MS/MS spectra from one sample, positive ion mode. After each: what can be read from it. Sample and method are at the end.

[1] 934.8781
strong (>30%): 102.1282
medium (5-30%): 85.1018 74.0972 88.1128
Fragments with one fitting formula: 102.1282 C6H16N+, 88.1128 C5H14N+, 85.1018 C6H13+, 74.0972 C4H12N+. It comes off at 31.9 min. Collision energy 30.

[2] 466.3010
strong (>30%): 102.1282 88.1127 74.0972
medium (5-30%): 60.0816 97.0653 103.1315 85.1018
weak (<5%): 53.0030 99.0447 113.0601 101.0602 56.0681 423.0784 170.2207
Tentative formulas, best first: C22H44NO9+ (68% of fragment height). Assuming C22H44NO9+: main product ions: 97.0653 C6H9O+, 85.1018 C6H13+, 53.0030 C3HO+. It comes off at 32.2 min. Collision energy 30.

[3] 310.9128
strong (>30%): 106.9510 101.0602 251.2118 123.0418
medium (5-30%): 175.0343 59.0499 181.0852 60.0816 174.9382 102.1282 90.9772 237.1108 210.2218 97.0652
Fragments with one fitting formula: 102.1282 C6H16N+, 101.0602 C5H9O2+, 97.0652 C6H9O+, 60.0816 C3H10N+, 59.0499 C3H7O+. The spectrum may be mixed. It comes off at 32.2 min. Collision energy 30.

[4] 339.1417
strong (>30%): 209.0782 [C9H14NaO4+] 123.0418 [C5H8NaO2+] 121.0627 [C6H10NaO+] 70.0357 137.0574 [C6H10NaO2+]
medium (5-30%): 203.0286 339.1406 [precursor] 111.0056 [C3H4NaO3+] 265.1049 [C12H18NaO5+ (loss of C3H6O2)] 135.0031 121.1015 [C9H13+] 88.1129 336.1952 160.7975
C15H24NaO7+; most likely C15H24O7 as [M+Na]+. No structure assigned. It comes off at 32.2 min. Collision energy 30.

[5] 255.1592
strong (>30%): 111.0445 [C6H7O2+] 123.0807 [C8H11O+] 95.0861 [C7H11+] 109.1016 [C8H13+] 97.0655 [C6H9O+] 191.1067 [C12H15O2+ (loss of C2H8O2)] 88.1127 83.0862 [C6H11+] 99.0444 [C5H7O2+] 167.1070 [C10H15O2+ (loss of C4H8O2)] 154.1591 195.1382 [C12H19O2+ (loss of C2H4O2)] 125.0963 [C8H13O+] 107.0859 [C8H11+]
C14H23O4+; most likely C14H22O4 as [M+H]+. No structure assigned. It comes off at 32.2 min. Collision energy 30.

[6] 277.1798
strong (>30%): 221.1174 [C13H17O3+ (loss of C4H8)]
medium (5-30%): 277.1798 [precursor] 165.0548 [C9H9O3+] 57.0708 [C4H9+] 193.1224 [C12H17O2+ (loss of C5H8O)] 161.0963 [C11H13O+] 203.1066 [C13H15O2+ (loss of C4H10O)] 137.0599 [C8H9O2+] 90.9773
weak (<5%): 175.1120 [C12H15O+] 102.1282 179.1070
C17H25O3+; most likely C17H24O3 as [M+H]+. No structure assigned. It comes off at 32.3 min. Collision energy 30.

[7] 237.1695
strong (>30%): 59.0500 [C3H7O+]
medium (5-30%): 103.0758 [C5H11O2+] 179.1068 167.1546 152.9975 137.0962 [C9H13O+] 191.1068 111.0443 [C6H7O2+] 125.0961 [C8H13O+] 125.0026 57.0707 [C4H9+] 159.1168 123.0807 [C8H11O+]
weak (<5%): 83.0862 [C6H11+]
Best ion formula, uncertain: C11H25O5+. This spectrum alone may not be enough to confirm it. The spectrum may be mixed. It comes off at 32.4 min. Collision energy 30.

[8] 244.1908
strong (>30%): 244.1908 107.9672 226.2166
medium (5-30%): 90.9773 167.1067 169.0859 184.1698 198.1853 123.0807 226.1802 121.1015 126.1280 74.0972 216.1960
Best ion formula, uncertain: C13H26NO3+. The spectrum may be mixed. It comes off at 32.5 min. Collision energy 30.

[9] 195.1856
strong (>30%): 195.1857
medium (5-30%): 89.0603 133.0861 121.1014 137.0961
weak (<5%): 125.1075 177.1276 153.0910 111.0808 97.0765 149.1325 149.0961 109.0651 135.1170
Best ion formula, uncertain: C12H23N2+. It comes off at 32.5 min. Collision energy 30.

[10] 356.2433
strong (>30%): 102.1282 [C6H16N+]
medium (5-30%): 88.1127 [C5H14N+] 74.0972 [C4H12N+] 85.1018 [C6H13+] 60.0817 [C3H10N+]
weak (<5%): 90.9772
Best ion formula, uncertain: C19H34NO5+. It comes off at 32.7 min. Collision energy 30.
Ranked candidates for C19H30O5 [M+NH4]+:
Dodecyl gallate, CCCCCCCCCCCCOC(=O)c1cc(O)c(O)c(O)c1, p=18%
not listed, p=82%

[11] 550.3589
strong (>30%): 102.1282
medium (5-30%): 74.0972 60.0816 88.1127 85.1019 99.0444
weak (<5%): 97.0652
Tentative formulas, best first: C27H52NO10+ (69% of fragment height). Assuming C27H52NO10+: peaks explained: 99.0444 C5H7O2+, 97.0652 C6H9O+, 85.1019 C6H13+. It comes off at 32.7 min. Collision energy 30.

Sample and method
Species: Homo sapiens
Mass spectrometer: Thermo Q Exactive Orbitrap
Extract: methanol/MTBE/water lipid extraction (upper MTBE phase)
Strain: MiaPaCa-2
Material: pancreatic cancer cells
Sample: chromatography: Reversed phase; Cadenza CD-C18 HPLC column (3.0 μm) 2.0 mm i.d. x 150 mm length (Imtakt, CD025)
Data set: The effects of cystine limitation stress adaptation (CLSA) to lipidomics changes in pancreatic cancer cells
